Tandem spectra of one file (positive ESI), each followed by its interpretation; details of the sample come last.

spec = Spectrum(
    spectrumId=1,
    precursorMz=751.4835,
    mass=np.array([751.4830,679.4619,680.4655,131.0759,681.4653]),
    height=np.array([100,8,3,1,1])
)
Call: Ion formula probably C36H72NaO14+. Another ion of the same compound would help confirm this. RT 6.4 min.

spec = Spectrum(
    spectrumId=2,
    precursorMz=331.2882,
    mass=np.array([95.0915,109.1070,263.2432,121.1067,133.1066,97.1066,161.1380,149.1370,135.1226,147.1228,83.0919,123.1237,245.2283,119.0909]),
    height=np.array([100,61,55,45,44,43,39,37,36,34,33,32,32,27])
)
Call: Ion formula probably C19H39O4+. A better scan would help confirm this. Much of the strong signal is not assigned to this ion. RT 6.4 min.

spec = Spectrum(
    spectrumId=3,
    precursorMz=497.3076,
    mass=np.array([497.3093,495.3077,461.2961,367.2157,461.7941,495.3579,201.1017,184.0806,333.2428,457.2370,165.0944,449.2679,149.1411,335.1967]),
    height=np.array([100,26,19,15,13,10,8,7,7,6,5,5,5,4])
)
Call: Fragments with one fitting formula: 149.1411 C5H17N4O+. RT 6.4 min.

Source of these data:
Species: Mus musculus
Instrument: impact
Preparation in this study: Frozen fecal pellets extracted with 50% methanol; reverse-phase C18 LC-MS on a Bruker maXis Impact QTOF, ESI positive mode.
This injection: health: healthy; latitude and longitude as deposited: 32.84 N, 117.26 W; infection phase: post; material: feces; treatment: uninfected control; time: day 24 post-infection; method: LC-MS C18 positive ESI, maXis Impact; extract: 50% methanol
